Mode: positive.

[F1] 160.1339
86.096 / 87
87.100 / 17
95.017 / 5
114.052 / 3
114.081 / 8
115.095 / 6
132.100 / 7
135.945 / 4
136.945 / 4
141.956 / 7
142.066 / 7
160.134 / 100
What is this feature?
Tentative composition C8H18NO2+. Confidence 0.81. Eluted at 2.2 min.
Peak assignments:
86.096: C5H12N+ (C3H6O2 lost)
160.134: C8H18NO2+ precursor

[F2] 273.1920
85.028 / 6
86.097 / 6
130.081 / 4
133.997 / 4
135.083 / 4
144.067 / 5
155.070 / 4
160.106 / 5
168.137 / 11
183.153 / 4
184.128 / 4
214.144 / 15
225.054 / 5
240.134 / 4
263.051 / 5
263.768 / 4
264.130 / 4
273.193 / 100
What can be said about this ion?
Ion formula C12H25N4O3+; adduct and structure open. A better scan would help confirm this. Eluted at 2.2 min.

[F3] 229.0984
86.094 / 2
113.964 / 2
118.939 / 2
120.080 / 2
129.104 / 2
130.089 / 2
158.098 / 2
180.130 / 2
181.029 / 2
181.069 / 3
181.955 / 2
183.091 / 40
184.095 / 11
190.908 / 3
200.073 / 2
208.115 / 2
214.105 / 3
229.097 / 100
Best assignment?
Tentatively CC1=NC(C(=O)O)Cc2c1[nH]c1ccccc21 (C13H12N2O2, [M+H]+). A better scan would help confirm this. Confidence 0.56. Eluted at 2.2 min.
Chance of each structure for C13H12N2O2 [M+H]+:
CC1=NC(C(=O)O)Cc2c1[nH]c1ccccc21 (0.56)
other (0.44)
Peak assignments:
120.080: C8H10N+
158.098: C11H12N+ (C2HNO2 lost)
183.091: C12H11N2+ (CH2O2 lost)
200.073: C12H10NO2+ (CH3N lost)
229.097: C13H13N2O2+ precursor

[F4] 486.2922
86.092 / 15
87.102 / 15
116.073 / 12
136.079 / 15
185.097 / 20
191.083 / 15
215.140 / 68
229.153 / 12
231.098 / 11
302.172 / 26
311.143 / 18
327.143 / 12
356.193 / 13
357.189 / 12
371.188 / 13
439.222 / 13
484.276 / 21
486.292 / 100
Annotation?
C22H40N5O7+; most likely C22H39N5O7 as [M+H]+. No structure assigned. Class: Polypeptides. A better scan would help confirm this. Confidence 0.92. Eluted at 2.3 min.
Chance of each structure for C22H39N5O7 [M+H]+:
CC(C)CC(N)C(=O)NC(C)C(=O)NC(CO)C(=O)N1CCCC1C(=O)NC(C(=O)O)C(C)C (in silico) (0.08)
CC(C)CC(NC(=O)C(C)N)C(=O)NC(CO)C(=O)N1CCCC1C(=O)NC(C(=O)O)C(C)C (in silico) (0.03)
other (0.89)
Peak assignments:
185.097: C13H13O+
191.083: C10H11N2O2+
215.140: C10H19N2O3+
231.098: C9H15N2O5+
302.172: C13H24N3O5+
327.143: C16H23O7+
486.292: C22H40N5O7+ precursor

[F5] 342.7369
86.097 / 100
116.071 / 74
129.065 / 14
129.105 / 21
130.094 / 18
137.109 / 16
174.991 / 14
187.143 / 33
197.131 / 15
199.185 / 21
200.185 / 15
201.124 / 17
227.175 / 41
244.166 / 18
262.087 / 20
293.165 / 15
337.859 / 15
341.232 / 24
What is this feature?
Small ions: 116.071 C5H10NO2+, 86.097 C5H12N+. Possible markers: 86.097 (leucine or isoleucine immonium). No confident formula. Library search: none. Eluted at 2.4 min.

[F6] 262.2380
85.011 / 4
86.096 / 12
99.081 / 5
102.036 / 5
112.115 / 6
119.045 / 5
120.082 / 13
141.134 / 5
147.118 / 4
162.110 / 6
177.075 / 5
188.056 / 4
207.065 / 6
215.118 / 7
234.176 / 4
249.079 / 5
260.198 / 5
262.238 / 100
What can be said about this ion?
Small ions: 86.096 C5H12N+. Possible markers: 86.096 (leucine or isoleucine immonium). No confident formula. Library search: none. Eluted at 2.5 min.

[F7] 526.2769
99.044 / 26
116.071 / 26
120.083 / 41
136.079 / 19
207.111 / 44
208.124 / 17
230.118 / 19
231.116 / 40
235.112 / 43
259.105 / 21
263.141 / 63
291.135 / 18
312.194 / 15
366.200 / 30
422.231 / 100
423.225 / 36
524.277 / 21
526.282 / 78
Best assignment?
Small ions: 116.071 C5H10NO2+. No confident formula. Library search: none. Eluted at 2.7 min.

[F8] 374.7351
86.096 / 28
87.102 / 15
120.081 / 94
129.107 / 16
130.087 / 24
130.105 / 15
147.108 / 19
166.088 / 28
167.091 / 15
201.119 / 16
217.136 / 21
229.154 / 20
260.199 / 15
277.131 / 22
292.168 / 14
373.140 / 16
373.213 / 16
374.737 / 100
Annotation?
Small ions: 86.096 C5H12N+. Possible markers: 86.096 (leucine or isoleucine immonium). No confident formula. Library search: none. Eluted at 2.9 min.

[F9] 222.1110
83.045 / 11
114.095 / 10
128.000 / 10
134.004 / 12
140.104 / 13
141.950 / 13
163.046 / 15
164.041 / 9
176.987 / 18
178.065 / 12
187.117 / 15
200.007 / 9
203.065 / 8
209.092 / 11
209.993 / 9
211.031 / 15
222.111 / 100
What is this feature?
Ion formula C10H17NNaO3+; adduct and structure open. Another ion of the same compound would help confirm this. Eluted at 2.9 min.

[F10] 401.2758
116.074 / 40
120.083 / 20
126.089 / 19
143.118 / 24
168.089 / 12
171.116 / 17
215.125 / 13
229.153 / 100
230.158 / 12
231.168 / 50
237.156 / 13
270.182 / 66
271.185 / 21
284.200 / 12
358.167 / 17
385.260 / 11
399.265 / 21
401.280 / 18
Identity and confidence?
C19H37N4O5+; most likely C19H36N4O5 as [M+H]+. No structure assigned. A better scan would help confirm this. Confidence 0.88. Eluted at 3.0 min.
Peak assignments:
143.118: C7H15N2O+
171.116: C13H15+
229.153: C11H21N2O3+
231.168: C11H23N2O3+
237.156: C8H21N4O4+
401.280: C19H37N4O5+ precursor

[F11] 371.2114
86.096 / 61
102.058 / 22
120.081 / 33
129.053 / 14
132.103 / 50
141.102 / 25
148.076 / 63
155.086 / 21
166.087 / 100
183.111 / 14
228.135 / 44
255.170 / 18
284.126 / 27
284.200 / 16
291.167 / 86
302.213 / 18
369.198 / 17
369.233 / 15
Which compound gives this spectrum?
Small ions: 132.103 C6H14NO2+, 86.096 C5H12N+. Possible markers: 86.096 (leucine or isoleucine immonium). No confident formula. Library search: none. Eluted at 3.0 min.

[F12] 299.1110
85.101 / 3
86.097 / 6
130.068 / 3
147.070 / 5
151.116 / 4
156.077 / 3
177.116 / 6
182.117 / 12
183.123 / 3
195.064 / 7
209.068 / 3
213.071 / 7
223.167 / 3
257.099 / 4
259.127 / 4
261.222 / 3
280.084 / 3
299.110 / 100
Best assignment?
Mass differences fit C2H2O to 257.099. Small ions: 86.097 C5H12N+, 85.101 C6H13+. Possible markers: 86.097 (leucine or isoleucine immonium). No confident formula. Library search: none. Eluted at 3.0 min.

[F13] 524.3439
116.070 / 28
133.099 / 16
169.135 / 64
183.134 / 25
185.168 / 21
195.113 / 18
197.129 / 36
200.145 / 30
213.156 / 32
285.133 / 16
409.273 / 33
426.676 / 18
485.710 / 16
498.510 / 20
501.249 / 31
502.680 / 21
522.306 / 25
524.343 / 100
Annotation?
Tentative composition C26H46N5O6+. A better scan would help confirm this. Eluted at 3.7 min.

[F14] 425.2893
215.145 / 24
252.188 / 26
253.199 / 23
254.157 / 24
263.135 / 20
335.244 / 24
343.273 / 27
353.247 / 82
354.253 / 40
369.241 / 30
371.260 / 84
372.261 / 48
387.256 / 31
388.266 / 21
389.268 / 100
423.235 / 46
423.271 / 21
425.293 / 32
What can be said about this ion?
Tentative composition C24H41O6+. Eluted at 3.8 min.

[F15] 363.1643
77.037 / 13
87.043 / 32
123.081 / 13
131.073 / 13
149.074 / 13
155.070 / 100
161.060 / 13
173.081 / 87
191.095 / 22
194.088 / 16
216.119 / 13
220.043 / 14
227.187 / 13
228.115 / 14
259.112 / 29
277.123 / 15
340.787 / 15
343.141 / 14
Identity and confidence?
Tentative composition C16H27O9+. Confidence 0.58. Eluted at 3.8 min.
Chance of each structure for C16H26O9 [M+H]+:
CC(O)CC(=O)OC(C)CC(=O)OC(C)CC(=O)OC(C)CC(=O)O (0.43)
other (0.57)
Peak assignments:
77.037: C6H5+
87.043: C4H7O2+
123.081: C8H11O+
155.070: C8H11O3+
161.060: C10H9O2+
173.081: C8H13O4+

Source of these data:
Organism or sample type: Mus musculus
Instrument: maXis
Sample: treatment: high-fat diet; material: feces; extract: ethanol-water (9:1); strain: B6; health: FVB NASH driven HCC, CD8ko; genotype: Cd8a knockout; antibiotics: none; method: reverse phase C18, ESI positive, maXis Impact HD; time: 6 months
Project: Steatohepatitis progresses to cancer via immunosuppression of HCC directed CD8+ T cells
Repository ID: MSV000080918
